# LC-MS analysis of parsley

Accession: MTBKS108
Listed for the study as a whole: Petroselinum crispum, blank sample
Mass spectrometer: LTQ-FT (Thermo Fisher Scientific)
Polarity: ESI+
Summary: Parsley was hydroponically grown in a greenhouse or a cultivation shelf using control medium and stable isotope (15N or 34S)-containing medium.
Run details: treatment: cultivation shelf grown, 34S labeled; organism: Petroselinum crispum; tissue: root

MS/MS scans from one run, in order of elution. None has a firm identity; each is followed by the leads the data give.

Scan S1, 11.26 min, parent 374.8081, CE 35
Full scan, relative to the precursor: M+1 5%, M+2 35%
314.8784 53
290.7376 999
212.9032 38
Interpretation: Likely inorganic or metal-containing ion. Estimated probability 0.65.

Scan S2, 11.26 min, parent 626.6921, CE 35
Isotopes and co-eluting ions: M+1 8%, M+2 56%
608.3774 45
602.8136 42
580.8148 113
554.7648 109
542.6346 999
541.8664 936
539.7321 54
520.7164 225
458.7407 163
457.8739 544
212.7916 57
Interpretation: Likely inorganic or metal-containing ion. Estimated probability 0.65.

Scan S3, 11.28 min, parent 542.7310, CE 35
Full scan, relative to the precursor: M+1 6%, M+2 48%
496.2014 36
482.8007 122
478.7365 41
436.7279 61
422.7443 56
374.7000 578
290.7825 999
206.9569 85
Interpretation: Likely inorganic or metal-containing ion. A better scan would help confirm this. Estimated probability 0.78.

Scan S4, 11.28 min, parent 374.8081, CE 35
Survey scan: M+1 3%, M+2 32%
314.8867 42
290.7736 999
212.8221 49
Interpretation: Likely inorganic or metal-containing ion. Estimated probability 0.65.

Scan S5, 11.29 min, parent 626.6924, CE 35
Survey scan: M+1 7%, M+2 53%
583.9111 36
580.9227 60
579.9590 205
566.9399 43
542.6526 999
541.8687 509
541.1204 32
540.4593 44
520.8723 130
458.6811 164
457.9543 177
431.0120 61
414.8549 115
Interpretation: Likely inorganic or metal-containing ion. Estimated probability 0.65.

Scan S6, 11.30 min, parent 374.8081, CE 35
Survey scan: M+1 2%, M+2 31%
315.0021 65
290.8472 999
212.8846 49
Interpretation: Likely inorganic or metal-containing ion. Estimated probability 0.65.

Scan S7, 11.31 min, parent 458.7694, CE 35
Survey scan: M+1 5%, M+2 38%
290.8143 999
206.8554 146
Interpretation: Likely inorganic or metal-containing ion. A better scan would help confirm this. Estimated probability 0.78.

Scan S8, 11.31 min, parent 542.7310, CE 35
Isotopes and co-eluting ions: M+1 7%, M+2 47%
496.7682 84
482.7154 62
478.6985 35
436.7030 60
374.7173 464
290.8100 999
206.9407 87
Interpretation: Likely inorganic or metal-containing ion. Estimated probability 0.65.

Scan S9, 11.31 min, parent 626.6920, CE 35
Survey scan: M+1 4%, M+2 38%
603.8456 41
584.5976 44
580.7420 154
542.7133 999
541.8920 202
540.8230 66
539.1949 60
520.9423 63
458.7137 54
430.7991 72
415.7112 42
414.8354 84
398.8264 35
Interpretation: Likely inorganic or metal-containing ion. Estimated probability 0.65.

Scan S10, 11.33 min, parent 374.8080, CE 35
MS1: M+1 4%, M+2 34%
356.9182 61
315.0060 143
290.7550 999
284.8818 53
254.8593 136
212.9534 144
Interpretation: Likely inorganic or metal-containing ion. Estimated probability 0.65.

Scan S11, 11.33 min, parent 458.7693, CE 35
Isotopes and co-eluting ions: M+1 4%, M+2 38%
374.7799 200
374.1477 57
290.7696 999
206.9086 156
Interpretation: Likely inorganic or metal-containing ion. Estimated probability 0.80.

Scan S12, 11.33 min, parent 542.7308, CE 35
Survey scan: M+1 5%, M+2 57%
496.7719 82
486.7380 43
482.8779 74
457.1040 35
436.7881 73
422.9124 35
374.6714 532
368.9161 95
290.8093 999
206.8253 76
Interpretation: Likely inorganic or metal-containing ion. A better scan would help confirm this. Estimated probability 0.78.

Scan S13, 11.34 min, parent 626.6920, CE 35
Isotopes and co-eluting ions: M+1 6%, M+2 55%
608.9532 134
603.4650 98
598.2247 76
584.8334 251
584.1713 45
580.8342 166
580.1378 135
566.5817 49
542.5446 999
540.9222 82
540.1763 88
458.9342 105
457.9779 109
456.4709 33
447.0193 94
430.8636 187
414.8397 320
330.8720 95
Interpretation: Likely inorganic or metal-containing ion. Estimated probability 0.65.

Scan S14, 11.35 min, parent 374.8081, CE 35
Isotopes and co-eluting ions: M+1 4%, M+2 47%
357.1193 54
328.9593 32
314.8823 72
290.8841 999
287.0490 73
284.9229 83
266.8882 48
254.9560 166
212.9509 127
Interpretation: Likely inorganic or metal-containing ion. Estimated probability 0.65.

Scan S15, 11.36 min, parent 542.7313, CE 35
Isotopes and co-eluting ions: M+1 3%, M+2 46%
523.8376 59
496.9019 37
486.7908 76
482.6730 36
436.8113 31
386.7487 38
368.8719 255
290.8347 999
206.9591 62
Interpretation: Likely inorganic or metal-containing ion. Estimated probability 0.65.

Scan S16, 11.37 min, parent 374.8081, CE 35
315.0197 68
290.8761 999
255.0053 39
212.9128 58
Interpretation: Likely inorganic or metal-containing ion. Estimated probability 0.65.

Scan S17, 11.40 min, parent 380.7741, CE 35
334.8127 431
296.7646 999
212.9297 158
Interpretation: Likely inorganic or metal-containing ion. Estimated probability 0.65.

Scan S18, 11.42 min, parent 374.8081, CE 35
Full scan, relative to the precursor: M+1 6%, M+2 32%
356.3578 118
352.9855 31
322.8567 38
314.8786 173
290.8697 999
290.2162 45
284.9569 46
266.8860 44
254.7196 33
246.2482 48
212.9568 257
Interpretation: Likely inorganic or metal-containing ion. Estimated probability 0.65.

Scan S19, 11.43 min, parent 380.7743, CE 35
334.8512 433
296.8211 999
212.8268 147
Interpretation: Likely inorganic or metal-containing ion. Estimated probability 0.65.

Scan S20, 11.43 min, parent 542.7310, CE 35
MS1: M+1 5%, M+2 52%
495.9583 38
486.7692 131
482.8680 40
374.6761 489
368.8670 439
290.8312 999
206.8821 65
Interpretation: Likely inorganic or metal-containing ion. Estimated probability 0.65.

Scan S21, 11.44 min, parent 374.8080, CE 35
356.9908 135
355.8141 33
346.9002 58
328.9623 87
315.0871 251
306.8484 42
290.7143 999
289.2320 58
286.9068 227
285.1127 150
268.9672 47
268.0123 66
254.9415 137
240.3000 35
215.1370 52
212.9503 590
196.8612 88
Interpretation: Likely inorganic or metal-containing ion. Estimated probability 0.65.

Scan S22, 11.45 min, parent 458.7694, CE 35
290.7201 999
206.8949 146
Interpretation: Likely inorganic or metal-containing ion. A better scan would help confirm this. Estimated probability 0.78.

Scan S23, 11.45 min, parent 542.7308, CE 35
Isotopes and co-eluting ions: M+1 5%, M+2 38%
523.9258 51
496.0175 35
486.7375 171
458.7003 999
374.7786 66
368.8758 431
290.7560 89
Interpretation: Likely inorganic or metal-containing ion. Estimated probability 0.65.

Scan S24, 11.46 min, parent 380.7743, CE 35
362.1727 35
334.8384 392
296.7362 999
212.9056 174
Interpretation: Likely inorganic or metal-containing ion. Estimated probability 0.65.

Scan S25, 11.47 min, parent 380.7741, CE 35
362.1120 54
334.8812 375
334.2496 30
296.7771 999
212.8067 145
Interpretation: Likely inorganic or metal-containing ion. Estimated probability 0.65.
